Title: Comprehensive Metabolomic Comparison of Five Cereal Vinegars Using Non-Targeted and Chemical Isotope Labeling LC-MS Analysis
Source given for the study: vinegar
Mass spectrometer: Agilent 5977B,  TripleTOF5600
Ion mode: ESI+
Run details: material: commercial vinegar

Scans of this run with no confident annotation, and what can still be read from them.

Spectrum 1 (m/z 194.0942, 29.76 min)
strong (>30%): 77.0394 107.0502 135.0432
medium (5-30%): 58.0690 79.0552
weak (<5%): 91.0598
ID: Ion C9H12N3O2+, likely [M+H]+ of C9H11N3O2; structure open.
Possible structures for C9H11N3O2 [M+H]+ (probability): 4-[(diaminomethylideneamino)methyl]benzoic acid, NC(N)=NCc1ccc(C(=O)O)cc1: 21%; not listed: 79%
Peaks: 135.0432 C8H7O2+ (loss of CH5N3); 107.0502 C7H7O+ (loss of C2H5N3O); 79.0552 C6H7+ (loss of C3H5N3O2); 77.0394 C6H5+ (loss of C3H7N3O2)

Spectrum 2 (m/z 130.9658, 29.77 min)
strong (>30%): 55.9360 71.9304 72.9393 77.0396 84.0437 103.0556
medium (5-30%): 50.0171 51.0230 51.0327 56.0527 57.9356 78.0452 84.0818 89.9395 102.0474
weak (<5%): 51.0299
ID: Reads as inorganic or metal-containing ion.

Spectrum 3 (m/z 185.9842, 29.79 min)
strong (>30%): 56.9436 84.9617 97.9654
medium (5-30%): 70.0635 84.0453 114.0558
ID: Reads as inorganic or metal-containing ion.

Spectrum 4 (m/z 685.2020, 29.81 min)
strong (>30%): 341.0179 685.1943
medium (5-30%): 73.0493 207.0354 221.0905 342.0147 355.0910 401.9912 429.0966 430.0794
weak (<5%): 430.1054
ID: Tentative formulas, best first: C24H37N4O19+ (score 0.18, explains 94%).

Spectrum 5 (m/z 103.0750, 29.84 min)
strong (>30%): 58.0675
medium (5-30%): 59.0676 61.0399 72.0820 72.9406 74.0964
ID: Ion formula C5H11O2+; adduct and structure open. Much of the strong signal is not assigned to this ion.

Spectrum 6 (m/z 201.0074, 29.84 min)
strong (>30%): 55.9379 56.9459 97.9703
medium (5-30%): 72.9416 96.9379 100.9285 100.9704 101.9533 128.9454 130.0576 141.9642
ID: Reads as inorganic or metal-containing ion.

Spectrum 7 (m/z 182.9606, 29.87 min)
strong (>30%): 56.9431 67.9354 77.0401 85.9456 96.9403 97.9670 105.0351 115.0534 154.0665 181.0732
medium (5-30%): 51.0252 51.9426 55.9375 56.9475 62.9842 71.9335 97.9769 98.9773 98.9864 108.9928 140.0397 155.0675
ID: Reads as inorganic or metal-containing ion. This scan alone may not settle the call.

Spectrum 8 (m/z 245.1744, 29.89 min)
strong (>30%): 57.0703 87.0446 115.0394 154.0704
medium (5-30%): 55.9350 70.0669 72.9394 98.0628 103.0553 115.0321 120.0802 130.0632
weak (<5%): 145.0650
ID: Low-mass fragments fit 115.0394 C5H7O3+, 87.0446 C4H7O2+, 57.0703 C4H9+.

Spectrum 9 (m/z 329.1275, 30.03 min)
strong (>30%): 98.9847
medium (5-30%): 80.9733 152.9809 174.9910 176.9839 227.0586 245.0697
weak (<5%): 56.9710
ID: Tentative formulas, best first: C12H27O6P2+ (score 0.22, explains 84%).

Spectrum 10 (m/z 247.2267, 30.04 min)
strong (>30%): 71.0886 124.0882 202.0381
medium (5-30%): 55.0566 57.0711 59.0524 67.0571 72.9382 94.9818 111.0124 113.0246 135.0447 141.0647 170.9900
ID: Low-mass fragments fit 57.0711 C4H9+.

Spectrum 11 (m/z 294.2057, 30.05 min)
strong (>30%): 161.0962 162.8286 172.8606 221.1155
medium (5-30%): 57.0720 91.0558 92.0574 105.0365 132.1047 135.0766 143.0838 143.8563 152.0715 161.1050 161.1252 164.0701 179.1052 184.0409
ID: Ion C17H28NO3+, likely [M+H]+ of C17H27NO3; structure open. Much of the strong signal is not assigned to this ion.

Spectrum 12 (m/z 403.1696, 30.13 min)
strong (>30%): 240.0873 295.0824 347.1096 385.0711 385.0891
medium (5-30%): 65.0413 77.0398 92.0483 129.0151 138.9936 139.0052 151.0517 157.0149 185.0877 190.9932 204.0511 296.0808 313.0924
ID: Losses from the precursor: C4H8 to 347.1096. Low-mass fragments fit 77.0398 C6H5+.

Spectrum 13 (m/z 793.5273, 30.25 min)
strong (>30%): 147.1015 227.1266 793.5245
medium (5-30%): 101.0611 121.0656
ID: Ion formula probably C41H77O14+. This ion alone may not settle the call.
Peaks: 793.5245 C41H77O14+ precursor; 227.1266 C12H19O4+; 147.1015 C7H15O3+; 121.0656 C8H9O+

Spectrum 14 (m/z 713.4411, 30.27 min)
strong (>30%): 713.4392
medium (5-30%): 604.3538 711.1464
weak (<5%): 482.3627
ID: Ion formula probably C36H66NaO12+. This ion alone may not settle the call.

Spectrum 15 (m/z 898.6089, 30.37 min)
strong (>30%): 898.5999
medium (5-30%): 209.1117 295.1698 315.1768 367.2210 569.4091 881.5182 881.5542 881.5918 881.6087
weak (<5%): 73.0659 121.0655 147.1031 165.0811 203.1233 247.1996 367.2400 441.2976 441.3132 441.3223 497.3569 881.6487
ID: Low-mass fragments fit 121.0655 C8H9O+, 73.0659 C4H9O+.

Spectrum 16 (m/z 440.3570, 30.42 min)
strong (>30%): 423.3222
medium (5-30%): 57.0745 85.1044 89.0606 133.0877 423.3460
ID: Ion C22H50NO7+, likely [M+NH4]+ of C22H46O7; structure open.

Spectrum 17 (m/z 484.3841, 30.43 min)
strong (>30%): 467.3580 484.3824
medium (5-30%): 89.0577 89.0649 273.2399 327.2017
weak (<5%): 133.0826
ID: Tentatively CCCCCCCCCCOCCOCCOCCOCCOCCOCCOCCO or a related isomer (C24H50O8, [M+NH4]+). Likely class: Organooxygen compounds.
Possible structures for C24H50O8 [M+NH4]+ (probability): CCCCCCCCCCOCCOCCOCCOCCOCCOCCOCCO: 54%; CC(C)CCCCCCCOCCOCCOCCOCCOCCOCCOCCO: 6%; not listed: 40%
Peaks: 484.3824 C24H54NO8+ precursor; 467.3580 C24H51O8+ (loss of NH3); 327.2017 C14H31O8+ (loss of C10H23N)

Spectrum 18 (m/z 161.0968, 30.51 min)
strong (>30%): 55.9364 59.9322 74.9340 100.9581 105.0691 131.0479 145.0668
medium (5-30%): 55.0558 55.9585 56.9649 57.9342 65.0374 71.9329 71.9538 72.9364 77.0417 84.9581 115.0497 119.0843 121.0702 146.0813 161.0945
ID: Unknown.

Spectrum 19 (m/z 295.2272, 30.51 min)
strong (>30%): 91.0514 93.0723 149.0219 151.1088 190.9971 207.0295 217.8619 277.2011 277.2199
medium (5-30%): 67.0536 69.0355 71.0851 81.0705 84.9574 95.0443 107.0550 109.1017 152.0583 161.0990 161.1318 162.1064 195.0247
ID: Ion formula probably C18H31O3+. Much of the strong signal is not assigned to this ion.

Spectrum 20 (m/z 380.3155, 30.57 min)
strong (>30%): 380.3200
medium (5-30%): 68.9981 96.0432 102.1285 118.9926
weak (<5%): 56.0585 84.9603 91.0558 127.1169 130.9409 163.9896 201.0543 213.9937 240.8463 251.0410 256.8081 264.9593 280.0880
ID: Tentative formulas, best first: C23H42NO3+ (score 0.39, explains 35%). Low-mass fragments fit 102.1285 C6H16N+.

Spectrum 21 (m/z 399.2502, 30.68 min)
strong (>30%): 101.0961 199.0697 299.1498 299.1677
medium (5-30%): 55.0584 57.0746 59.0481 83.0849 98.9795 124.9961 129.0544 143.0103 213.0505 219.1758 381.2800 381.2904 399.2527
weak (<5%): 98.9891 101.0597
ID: Low-mass fragments fit 83.0849 C6H11+, 59.0481 C3H7O+.

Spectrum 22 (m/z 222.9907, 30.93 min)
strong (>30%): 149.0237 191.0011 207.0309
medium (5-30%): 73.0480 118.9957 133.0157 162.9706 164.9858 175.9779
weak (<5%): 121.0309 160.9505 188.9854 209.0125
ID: Reads as siloxane background ion.
